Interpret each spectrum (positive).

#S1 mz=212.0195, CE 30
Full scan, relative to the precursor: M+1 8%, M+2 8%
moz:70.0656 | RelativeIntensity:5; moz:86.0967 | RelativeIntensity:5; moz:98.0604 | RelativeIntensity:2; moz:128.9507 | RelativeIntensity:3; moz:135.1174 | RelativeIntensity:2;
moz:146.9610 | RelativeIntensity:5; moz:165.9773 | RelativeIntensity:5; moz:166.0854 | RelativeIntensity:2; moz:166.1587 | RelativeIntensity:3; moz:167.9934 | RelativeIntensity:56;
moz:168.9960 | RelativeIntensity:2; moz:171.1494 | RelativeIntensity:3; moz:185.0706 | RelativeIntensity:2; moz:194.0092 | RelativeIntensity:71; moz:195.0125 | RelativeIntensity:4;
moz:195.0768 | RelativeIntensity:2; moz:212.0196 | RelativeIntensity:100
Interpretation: [M+H]+ of C9H9NOS2; best candidate, uncertain: 2-(1,3-benzothiazol-2-ylsulfanyl)ethanol, OCCSc1nc2ccccc2s1. Estimated probability 0.53. RT = 11.9 min.
Peak formulas, by exact mass: 165.9773: C7H4NS2+ loss of C2H6O; 167.9934: C7H6NS2+ loss of C2H4O; 194.0092: C9H8NS2+ loss of H2O; 212.0196: precursor
Possible structures for C9H9NOS2 [M+H]+ (probability): 2-(1,3-benzothiazol-2-ylsulfanyl)ethanol, OCCSc1nc2ccccc2s1 0.53; none of these 0.47

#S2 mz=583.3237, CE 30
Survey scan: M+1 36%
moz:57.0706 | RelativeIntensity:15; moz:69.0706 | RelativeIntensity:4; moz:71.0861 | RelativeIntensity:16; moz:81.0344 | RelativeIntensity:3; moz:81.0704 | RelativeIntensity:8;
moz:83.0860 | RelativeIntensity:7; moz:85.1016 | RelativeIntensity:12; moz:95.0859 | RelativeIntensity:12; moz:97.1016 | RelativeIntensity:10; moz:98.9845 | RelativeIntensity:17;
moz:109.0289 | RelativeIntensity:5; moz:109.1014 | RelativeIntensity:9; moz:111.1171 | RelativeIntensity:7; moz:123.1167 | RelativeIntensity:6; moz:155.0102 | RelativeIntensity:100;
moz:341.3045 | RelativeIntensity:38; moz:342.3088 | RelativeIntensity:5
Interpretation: Probably LPI 18:0, C27H53O12P, as [M+H-H2O]+. Estimated probability 0.81. RT = 11.9 min.
Peak formulas, by exact mass: 57.0706: C4H9+; 71.0861: C5H11+; 81.0704: C6H9+; 83.0860: C6H11+; 85.1016: C6H13+; 95.0859: C7H11+; 97.1016: C7H13+; 98.9845: H4O4P+; 109.0289: C6H5O2+; 109.1014: C8H13+; 111.1171: C8H15+; 123.1167: C9H15+; 155.0102: C3H8O5P+

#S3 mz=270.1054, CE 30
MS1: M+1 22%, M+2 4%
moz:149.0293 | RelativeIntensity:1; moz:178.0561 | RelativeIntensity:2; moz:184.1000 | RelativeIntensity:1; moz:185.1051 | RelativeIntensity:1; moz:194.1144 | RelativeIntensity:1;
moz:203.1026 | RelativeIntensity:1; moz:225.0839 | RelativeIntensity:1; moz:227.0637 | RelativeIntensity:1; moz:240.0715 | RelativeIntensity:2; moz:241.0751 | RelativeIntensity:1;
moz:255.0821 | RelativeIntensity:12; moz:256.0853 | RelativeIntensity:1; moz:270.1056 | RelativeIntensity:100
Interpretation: Best ion formula, uncertain: C15H16N3S+. Estimated probability 0.72. RT = 12.0 min.
Peak formulas, by exact mass: 178.0561: C9H10N2S+•; 227.0637: C13H11N2S+ loss of C2H5N; 240.0715: C14H12N2S+•; 255.0821: C14H13N3S+•; 270.1056: precursor

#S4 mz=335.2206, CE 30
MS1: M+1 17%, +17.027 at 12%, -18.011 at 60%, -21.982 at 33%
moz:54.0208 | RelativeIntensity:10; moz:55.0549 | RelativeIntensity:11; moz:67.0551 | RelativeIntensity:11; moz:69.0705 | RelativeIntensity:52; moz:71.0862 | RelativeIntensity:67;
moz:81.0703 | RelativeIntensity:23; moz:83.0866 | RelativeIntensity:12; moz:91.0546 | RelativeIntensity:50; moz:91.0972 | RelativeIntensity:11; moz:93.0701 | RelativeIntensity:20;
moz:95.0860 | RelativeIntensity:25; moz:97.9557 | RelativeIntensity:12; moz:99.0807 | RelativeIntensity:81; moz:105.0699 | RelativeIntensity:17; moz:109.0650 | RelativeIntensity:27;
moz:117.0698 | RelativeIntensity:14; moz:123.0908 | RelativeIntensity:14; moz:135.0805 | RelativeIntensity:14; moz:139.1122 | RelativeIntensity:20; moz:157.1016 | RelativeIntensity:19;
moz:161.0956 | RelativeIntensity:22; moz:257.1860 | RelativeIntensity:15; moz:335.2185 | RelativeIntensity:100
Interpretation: Low-mass fragments fit 157.1016 C12H13+, 139.1122 C9H15O+, 135.0805 C9H11O+, 117.0698 C9H9+, 109.0650 C7H9O+, 105.0699 C8H9+, 99.0807 C6H11O+, 95.0860 C7H11+, 93.0701 C7H9+, 91.0546 C7H7+, 81.0703 C6H9+, 71.0862 C5H11+, 69.0705 C5H9+. Often a marker: 91.0546 (benzyl or tropylium); isomers are possible. RT = 11.9 min

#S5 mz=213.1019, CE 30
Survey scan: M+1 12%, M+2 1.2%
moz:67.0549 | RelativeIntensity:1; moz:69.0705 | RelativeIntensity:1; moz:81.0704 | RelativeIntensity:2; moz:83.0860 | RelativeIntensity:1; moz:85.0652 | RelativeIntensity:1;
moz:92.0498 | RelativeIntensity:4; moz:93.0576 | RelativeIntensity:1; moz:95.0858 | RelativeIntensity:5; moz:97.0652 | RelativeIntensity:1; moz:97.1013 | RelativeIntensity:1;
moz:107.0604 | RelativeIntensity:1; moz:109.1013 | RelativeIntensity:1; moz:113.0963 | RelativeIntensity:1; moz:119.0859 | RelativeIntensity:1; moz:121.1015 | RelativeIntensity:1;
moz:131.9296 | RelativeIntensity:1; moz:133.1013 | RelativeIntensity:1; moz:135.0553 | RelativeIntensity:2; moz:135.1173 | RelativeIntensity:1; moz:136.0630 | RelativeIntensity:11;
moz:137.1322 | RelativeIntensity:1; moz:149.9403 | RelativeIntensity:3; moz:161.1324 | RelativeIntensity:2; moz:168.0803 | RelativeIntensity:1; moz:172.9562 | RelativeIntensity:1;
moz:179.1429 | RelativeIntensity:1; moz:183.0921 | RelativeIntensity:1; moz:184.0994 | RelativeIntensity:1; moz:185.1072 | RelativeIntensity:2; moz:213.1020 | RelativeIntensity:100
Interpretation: [M+H]+ of C13H12N2O; best candidate, uncertain: N-(4-anilinophenyl)formamide, O=CNc1ccc(Nc2ccccc2)cc1. Class: Benzene and substituted derivatives. Estimated probability 0.69. RT = 12.0 min.
Peak formulas, by exact mass: 67.0549: C5H7+; 69.0705: C5H9+; 81.0704: C6H9+; 85.0652: C5H9O+; 92.0498: C6H6N+; 97.0652: C6H9O+; 107.0604: C6H7N2+; 119.0859: C9H11+ loss of C4H2N2O; 135.0553: C7H7N2O+ loss of C6H6; 136.0630: C7H8N2O+•; 168.0803: C12H10N+ loss of CH3NO; 183.0921: C12H11N2+ loss of CH2O; 184.0994: C12H12N2+•; 185.1072: C12H13N2+ loss of CO; 213.1020: precursor
Possible structures for C13H12N2O [M+H]+ (probability): N-(4-anilinophenyl)formamide, O=CNc1ccc(Nc2ccccc2)cc1 0.69; none of these 0.31

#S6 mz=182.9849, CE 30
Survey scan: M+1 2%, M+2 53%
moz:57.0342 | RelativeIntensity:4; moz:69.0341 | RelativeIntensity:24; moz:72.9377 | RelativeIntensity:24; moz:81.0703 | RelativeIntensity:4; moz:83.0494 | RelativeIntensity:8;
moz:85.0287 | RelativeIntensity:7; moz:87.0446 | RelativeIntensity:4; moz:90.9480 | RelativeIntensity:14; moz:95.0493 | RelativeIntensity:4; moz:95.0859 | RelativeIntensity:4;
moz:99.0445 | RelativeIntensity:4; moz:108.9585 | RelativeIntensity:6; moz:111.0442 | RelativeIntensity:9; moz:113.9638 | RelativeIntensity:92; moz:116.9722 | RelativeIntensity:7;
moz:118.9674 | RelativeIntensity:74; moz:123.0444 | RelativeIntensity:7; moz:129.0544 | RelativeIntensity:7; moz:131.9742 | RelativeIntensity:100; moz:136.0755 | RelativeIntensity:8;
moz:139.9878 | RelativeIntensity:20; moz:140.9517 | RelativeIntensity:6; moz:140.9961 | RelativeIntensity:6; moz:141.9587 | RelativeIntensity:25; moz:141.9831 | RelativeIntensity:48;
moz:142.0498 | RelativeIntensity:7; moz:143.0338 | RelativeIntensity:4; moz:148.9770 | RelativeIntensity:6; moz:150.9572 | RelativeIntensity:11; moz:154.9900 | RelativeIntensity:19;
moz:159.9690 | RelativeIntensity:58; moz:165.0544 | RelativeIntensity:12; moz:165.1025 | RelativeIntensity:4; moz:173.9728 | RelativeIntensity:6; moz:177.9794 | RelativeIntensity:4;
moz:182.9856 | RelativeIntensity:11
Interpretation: Reads as inorganic or metal-containing ion. Estimated probability 0.80. RT = 11.9 min

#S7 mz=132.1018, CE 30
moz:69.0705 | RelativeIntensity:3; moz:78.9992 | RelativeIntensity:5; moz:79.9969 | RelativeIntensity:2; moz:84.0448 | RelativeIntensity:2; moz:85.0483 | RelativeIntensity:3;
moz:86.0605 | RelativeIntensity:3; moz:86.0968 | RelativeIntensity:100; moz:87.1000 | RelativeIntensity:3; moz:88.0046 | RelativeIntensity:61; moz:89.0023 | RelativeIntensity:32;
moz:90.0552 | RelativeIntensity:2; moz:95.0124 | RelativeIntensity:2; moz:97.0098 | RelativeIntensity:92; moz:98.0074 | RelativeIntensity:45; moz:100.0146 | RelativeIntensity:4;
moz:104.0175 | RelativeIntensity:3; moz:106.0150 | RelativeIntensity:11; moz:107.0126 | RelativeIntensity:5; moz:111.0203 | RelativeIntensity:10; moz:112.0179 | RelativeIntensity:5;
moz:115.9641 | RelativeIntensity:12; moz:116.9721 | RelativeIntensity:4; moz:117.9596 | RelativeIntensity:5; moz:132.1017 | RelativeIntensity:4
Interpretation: Tentatively Leucine, CC(C)CC(N)C(=O)O or a related isomer (C6H13NO2, [M+H]+). Some main peaks are unassigned, so the spectrum may be mixed. The spectrum may be mixed. RT = 11.9 min

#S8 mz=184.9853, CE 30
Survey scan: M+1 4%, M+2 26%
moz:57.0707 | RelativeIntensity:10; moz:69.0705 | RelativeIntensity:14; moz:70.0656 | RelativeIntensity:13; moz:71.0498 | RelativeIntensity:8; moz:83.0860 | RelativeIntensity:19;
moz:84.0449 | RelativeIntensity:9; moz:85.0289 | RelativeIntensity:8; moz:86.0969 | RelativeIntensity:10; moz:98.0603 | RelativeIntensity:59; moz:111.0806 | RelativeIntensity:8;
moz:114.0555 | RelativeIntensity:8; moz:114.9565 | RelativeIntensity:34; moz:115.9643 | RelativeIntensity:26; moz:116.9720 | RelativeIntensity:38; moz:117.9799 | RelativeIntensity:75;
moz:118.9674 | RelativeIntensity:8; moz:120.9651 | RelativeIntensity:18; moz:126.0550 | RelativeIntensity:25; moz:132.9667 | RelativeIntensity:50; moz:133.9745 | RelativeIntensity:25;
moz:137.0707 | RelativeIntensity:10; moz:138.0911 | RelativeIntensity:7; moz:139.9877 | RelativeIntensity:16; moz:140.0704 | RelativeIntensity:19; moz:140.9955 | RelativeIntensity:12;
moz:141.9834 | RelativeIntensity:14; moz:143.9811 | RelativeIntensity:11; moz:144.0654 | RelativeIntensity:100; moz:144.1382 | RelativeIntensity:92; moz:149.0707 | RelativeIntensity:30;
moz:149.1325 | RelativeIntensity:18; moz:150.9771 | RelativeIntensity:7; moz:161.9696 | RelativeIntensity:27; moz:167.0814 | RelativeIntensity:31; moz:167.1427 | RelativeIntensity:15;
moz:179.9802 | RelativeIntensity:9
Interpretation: Reads as inorganic or metal-containing ion. Estimated probability 0.80. RT = 12.0 min

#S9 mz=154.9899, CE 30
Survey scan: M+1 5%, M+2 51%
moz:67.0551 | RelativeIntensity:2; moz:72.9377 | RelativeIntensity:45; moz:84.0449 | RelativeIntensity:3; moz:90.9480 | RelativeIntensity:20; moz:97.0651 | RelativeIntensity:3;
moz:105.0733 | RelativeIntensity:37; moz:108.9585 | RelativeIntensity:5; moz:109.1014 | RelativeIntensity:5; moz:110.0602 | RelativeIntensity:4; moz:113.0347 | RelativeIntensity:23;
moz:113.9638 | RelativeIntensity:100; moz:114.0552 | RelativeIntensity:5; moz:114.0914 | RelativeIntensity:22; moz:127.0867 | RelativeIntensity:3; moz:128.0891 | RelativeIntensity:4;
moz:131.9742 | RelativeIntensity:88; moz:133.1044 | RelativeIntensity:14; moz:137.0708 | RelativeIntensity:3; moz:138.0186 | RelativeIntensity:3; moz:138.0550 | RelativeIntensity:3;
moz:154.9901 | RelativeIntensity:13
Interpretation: Reads as inorganic or metal-containing ion. Estimated probability 0.80. RT = 11.9 min

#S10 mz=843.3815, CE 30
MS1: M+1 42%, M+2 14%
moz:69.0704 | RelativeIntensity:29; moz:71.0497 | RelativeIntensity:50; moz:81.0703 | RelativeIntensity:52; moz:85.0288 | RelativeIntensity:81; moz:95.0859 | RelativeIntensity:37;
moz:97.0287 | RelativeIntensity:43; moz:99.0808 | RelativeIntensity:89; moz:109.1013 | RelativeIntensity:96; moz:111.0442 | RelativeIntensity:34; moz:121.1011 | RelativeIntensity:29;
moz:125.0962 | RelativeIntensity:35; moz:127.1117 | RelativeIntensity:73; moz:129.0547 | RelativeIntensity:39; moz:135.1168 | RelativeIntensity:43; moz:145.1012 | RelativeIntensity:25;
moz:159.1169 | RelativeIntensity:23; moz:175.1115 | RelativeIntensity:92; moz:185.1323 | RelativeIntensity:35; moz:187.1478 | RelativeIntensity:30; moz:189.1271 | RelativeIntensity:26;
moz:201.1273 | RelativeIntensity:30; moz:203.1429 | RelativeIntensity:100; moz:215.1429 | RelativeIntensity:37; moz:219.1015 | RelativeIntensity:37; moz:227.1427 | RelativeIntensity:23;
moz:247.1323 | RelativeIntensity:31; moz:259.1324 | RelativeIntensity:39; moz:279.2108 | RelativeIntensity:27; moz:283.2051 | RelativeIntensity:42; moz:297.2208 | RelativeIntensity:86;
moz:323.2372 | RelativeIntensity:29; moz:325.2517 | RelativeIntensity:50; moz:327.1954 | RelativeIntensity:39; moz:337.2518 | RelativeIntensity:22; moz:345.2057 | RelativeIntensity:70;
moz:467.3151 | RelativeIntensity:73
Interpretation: Low-mass fragments fit 159.1169 C12H15+, 145.1012 C11H13+, 135.1168 C10H15+, 129.0547 C6H9O3+, 127.1117 C8H15O+, 125.0962 C8H13O+, 121.1011 C9H13+, 111.0442 C6H7O2+, 109.1013 C8H13+, 99.0808 C6H11O+, 97.0287 C5H5O2+, 95.0859 C7H11+, 85.0288 C4H5O2+, 81.0703 C6H9+, 71.0497 C4H7O+, 69.0704 C5H9+. RT = 11.9 min

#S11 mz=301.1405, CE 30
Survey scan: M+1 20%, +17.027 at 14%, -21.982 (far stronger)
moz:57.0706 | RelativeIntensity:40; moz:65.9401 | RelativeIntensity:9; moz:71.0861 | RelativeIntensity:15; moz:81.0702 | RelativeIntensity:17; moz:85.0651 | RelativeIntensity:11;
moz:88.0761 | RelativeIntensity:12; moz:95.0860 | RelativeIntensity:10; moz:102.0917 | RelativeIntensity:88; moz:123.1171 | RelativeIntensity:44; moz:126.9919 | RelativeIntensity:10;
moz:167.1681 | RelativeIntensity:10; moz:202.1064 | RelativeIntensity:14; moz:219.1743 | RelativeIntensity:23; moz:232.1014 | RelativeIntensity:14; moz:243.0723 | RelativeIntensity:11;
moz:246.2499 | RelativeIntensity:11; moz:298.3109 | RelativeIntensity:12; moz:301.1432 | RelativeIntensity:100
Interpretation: Ion formula C16H22NaO4+; adduct and structure open. This ion alone may not settle the call. RT = 12.0 min

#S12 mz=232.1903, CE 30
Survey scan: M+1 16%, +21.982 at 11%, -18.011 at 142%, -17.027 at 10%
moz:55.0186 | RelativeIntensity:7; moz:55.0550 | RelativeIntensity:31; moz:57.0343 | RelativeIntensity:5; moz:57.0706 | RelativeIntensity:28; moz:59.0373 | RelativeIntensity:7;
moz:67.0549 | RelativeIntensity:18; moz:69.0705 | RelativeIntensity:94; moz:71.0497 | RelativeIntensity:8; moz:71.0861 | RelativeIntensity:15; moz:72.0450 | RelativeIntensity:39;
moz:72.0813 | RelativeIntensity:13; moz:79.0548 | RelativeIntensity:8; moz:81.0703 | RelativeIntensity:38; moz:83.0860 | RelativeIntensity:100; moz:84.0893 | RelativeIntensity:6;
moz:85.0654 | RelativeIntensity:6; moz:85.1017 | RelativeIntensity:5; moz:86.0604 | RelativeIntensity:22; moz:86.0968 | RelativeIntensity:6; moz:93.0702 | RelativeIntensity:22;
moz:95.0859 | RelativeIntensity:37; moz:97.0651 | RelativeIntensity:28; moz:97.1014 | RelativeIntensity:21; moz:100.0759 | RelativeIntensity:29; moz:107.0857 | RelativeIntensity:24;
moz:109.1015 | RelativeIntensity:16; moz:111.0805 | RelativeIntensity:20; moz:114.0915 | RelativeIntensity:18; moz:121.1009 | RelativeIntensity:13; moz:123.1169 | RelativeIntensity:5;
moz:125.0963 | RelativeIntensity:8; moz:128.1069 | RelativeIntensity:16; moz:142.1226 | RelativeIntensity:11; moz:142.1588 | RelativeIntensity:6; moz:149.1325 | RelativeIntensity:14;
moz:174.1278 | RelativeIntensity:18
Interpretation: Ion C12H26NO3+, likely [M+H]+ of C12H25NO3; structure open. Estimated probability 0.81. RT = 12.0 min.
Peak formulas, by exact mass: 55.0186: C3H3O+; 55.0550: C4H7+; 57.0343: C3H5O+; 57.0706: C4H9+; 67.0549: C5H7+; 69.0705: C5H9+; 71.0497: C4H7O+; 71.0861: C5H11+; 72.0450: C3H6NO+; 72.0813: C4H10N+; 79.0548: C6H7+; 81.0703: C6H9+; 83.0860: C6H11+; 85.0654: C5H9O+; 85.1017: C6H13+; 86.0604: C4H8NO+; 86.0968: C5H12N+; 93.0702: C7H9+; 95.0859: C7H11+; 97.0651: C6H9O+; 97.1014: C7H13+; 100.0759: C5H10NO+; 107.0857: C8H11+; 109.1015: C8H13+; 111.0805: C7H11O+; 114.0915: C6H12NO+; 121.1009: C9H13+; 123.1169: C9H15+; 125.0963: C8H13O+; 128.1069: C7H14NO+; 142.1226: C8H16NO+ loss of C4H10O2; 142.1588: C9H20N+ loss of C3H6O3; 149.1325: C11H17+ loss of CH9NO3

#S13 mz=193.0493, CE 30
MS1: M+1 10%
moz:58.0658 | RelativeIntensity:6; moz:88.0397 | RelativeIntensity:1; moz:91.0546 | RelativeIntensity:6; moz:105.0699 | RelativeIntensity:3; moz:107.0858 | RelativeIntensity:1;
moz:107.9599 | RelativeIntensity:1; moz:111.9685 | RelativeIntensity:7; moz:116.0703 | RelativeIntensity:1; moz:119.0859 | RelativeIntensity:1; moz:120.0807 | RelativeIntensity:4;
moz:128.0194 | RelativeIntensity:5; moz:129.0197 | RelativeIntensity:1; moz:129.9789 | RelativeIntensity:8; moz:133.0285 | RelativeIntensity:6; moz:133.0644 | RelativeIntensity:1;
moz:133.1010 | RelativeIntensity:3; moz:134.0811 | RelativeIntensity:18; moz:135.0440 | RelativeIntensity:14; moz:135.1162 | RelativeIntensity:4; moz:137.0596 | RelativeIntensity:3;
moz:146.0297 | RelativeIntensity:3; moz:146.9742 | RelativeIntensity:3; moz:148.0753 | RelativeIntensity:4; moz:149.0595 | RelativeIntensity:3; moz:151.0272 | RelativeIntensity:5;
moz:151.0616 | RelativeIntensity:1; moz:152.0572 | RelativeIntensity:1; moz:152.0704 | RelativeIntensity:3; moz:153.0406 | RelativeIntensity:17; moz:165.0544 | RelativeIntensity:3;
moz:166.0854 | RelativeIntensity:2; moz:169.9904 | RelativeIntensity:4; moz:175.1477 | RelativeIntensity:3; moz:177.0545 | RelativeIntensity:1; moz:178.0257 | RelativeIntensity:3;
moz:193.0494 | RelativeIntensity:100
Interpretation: Losses from the precursor: CO to 165.0544, CO2 to 149.0595, C2H4O2 to 133.0285. Low-mass fragments fit 116.0703 C5H10NO2+, 105.0699 C8H9+, 91.0546 C7H7+, 88.0397 C3H6NO2+. Often a marker: 91.0546 (benzyl or tropylium); isomers are possible. RT = 11.9 min

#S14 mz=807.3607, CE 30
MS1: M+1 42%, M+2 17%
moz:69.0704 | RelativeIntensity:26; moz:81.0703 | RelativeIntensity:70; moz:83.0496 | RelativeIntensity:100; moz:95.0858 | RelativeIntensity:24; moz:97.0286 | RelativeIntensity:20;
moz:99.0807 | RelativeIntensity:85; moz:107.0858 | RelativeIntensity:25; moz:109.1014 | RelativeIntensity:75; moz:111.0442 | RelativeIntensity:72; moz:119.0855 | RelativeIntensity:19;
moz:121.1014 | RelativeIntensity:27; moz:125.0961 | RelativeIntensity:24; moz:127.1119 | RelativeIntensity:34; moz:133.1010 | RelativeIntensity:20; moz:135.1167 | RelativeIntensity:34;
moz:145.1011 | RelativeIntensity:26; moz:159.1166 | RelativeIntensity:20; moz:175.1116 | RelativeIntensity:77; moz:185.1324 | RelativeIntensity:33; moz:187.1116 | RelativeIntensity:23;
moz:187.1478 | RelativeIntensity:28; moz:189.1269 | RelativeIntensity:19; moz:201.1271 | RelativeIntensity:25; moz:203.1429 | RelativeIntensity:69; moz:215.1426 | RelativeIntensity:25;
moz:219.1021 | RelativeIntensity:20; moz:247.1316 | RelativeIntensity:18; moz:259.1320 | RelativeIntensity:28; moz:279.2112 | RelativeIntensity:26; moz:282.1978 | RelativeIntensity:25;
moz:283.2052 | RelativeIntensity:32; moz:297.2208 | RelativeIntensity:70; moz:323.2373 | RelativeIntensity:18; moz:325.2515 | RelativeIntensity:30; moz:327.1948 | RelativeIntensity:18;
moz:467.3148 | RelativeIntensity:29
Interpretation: Low-mass fragments fit 145.1011 C11H13+, 135.1167 C10H15+, 133.1010 C10H13+, 127.1119 C8H15O+, 125.0961 C8H13O+, 121.1014 C9H13+, 119.0855 C9H11+, 111.0442 C6H7O2+, 109.1014 C8H13+, 107.0858 C8H11+, 99.0807 C6H11O+, 97.0286 C5H5O2+, 95.0858 C7H11+, 83.0496 C5H7O+, 81.0703 C6H9+, 69.0704 C5H9+. RT = 11.9 min

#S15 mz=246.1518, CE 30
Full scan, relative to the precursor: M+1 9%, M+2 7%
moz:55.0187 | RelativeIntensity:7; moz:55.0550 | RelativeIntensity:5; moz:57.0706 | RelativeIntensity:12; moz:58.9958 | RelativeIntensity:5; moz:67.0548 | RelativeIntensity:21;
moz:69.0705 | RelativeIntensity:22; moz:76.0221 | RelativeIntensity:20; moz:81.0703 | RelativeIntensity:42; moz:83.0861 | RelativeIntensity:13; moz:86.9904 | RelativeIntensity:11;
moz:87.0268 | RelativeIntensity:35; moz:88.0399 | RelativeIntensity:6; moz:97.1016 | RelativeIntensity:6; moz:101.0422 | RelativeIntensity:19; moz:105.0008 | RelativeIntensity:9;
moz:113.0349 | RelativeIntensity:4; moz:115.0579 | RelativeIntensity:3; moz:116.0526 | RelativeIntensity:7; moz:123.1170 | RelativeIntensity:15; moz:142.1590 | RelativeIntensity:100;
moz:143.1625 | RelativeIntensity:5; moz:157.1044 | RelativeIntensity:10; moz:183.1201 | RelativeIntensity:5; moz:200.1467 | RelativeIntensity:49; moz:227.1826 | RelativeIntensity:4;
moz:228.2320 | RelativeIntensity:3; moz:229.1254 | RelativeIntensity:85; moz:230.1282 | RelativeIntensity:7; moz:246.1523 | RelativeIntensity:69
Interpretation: Likely 2-octyl-1,3-thiazolidine-4-carboxylic acid, CCCCCCCCC1NC(C(=O)O)CS1 (C12H23NO2S, [M+H]+). Class: Carboxylic acids and derivatives. Estimated probability 0.70. RT = 11.9 min.
Peak formulas, by exact mass: 55.0187: C3H3O+; 55.0550: C4H7+; 57.0706: C4H9+ from *CCCC; 58.9958: C2H3S+; 67.0548: C5H7+; 69.0705: C5H9+; 76.0221: C2H6NS+; 81.0703: C6H9+; 83.0861: C6H11+; 86.9904: C3H3OS+; 87.0268: C4H7S+; 88.0399: C3H6NO2+; 97.1016: C7H13+; 101.0422: C5H9S+; 105.0008: C3H5O2S+; 116.0526: C5H10NS+; 123.1170: C9H15+; 142.1590: C9H20N+; 157.1044: C9H17S+ loss of C3H7NO2; 183.1201: C11H19S+ loss of CH5NO2; 200.1467: C11H22NS+ loss of CH2O2; 229.1254: C12H21O2S+ loss of NH3; 246.1523: precursor
Possible structures for C12H23NO2S [M+H]+ (probability): 2-octyl-1,3-thiazolidine-4-carboxylic acid, CCCCCCCCC1NC(C(=O)O)CS1 0.70; none of these 0.30

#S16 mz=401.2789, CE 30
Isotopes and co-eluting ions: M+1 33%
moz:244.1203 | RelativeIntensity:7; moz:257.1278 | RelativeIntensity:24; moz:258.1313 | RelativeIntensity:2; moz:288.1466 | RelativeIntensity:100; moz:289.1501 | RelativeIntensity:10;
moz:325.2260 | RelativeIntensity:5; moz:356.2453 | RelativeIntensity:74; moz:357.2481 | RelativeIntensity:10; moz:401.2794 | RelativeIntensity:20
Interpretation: Best ion formula, uncertain: C24H37N2O3+. Estimated probability 0.66. RT = 11.9 min.
Peak formulas, by exact mass: 288.1466: C16H20N2O3+•; 401.2794: precursor

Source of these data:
Sample origin: Mus musculus
Instrument: Thermo Q Exactive Orbitrap
Study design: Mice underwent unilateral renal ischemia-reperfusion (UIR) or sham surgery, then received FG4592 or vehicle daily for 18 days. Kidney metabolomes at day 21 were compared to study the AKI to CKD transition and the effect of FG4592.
Time: day 21 after surgery
Method: positive mode
Treatment: unilateral ischemia-reperfusion (UIR)
Material: kidney
Strain: C57BL/6
Title: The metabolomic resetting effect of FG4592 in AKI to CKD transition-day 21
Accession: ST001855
